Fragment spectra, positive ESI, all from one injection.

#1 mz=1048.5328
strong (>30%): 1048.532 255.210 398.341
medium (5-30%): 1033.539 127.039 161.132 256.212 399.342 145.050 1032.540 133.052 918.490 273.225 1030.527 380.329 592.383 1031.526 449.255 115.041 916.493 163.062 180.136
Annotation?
C50H82NO22+; most likely C50H81NO22 as [M+H]+. No structure assigned. Likely class: Steroids and steroid derivatives. Eluted at 225 s.
Peak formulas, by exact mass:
  1048.532 C50H82NO22+ (precursor)
  1030.527 C50H80NO21+
  916.493 C45H74NO18+
  592.383 C33H54NO8+
  449.255 C25H37O7+
  398.341 C27H44NO+
  255.210 C19H27+
  163.062 C6H11O5+
  161.132 C12H17+
  145.050 C6H9O4+
  127.039 C6H7O3+

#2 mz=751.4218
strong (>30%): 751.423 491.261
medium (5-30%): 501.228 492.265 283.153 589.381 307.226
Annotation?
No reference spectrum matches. Candidate ion formulas, none certain: C47H59O8+, score 0.08. Eluted at 352 s.

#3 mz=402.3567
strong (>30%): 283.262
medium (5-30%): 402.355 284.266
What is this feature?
[M]+ of C23H48NO4; probably 2-hexadecanoyloxyethyl-bis(2-hydroxyethyl)-methylazanium, CCCCCCCCCCCCCCCC(=O)OCC[N+](C)(CCO)CCO or a near isomer. Eluted at 358 s.
Possible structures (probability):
  2-hexadecanoyloxyethyl-bis(2-hydroxyethyl)-methylazanium, CCCCCCCCCCCCCCCC(=O)OCC[N+](C)(CCO)CCO as [M]+ 0.70
  2-[2-[2-(methylamino)ethoxy]ethoxy]ethyl hexadecanoate, CCCCCCCCCCCCCCCC(=O)OCCOCCOCCNC as [M+H]+ 0.05
  none of these 0.25
Peak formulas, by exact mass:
  402.355 C23H48NO4+ (precursor)
  283.262 C18H35O2+

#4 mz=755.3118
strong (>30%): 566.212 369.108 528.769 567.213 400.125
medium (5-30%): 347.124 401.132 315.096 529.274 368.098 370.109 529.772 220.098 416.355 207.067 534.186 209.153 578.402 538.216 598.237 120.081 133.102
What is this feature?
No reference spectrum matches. No formula scored well. Fragments with one fitting formula: 133.102 C10H13+, 120.081 C8H10N+. Eluted at 191 s.

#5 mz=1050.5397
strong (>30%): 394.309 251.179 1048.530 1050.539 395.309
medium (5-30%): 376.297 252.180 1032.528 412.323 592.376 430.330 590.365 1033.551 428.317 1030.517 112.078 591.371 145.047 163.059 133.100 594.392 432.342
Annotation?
C50H84NO22+; most likely C50H83NO22 as [M+H]+. No structure assigned. Likely class: Steroids and steroid derivatives. This scan alone may not settle the call. Eluted at 177 s.
Peak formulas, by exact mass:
  1050.539 C50H84NO22+ (precursor)
  591.371 C30H55O11+
  428.317 C27H42NO3+
  412.323 C27H42NO2+
  394.309 C27H40NO+
  251.179 C19H23+
  163.059 C6H11O5+
  133.100 C10H13+

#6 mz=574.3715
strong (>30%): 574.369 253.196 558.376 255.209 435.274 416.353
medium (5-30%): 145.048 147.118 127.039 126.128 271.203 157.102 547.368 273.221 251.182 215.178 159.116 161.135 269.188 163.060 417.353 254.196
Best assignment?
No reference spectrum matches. Candidate ion formulas, none certain: C31H53NNaO7+, score 0.13. Fragments with one fitting formula: 157.102 C12H13+, 147.118 C11H15+, 126.128 C8H16N+. Eluted at 201 s.

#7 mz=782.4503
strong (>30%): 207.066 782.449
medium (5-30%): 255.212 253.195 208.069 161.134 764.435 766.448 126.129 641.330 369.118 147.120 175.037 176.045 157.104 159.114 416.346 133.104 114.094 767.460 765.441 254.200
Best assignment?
C44H64NO11+; most likely C44H63NO11 as [M+H]+. No structure assigned. Eluted at 220 s.
Possible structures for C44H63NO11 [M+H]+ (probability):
  COc1cc(C=CC(=O)OCC2OC(OC3CCC4(C)C(=CCC5C4CCC4(C)C5CC5OC6(CCC(C)CN6)C(C)C54)C3)C(O)C(O)C2O)cc(OC)c1O (in silico) 0.12
  none of these 0.88
Peak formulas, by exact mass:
  764.435 C44H62NO10+
  641.330 C36H49O10+
  369.118 C17H21O9+
  255.212 C19H27+
  253.195 C19H25+
  207.066 C11H11O4+
  161.134 C12H17+
  126.129 C8H16N+

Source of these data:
Sample origin: Solanum lycopersicum
Acquired on: maXis
Method: maXis QTOF, C18, positive mode
Material: petiole
Dataset: 3D Nightshade MaXis
Keywords: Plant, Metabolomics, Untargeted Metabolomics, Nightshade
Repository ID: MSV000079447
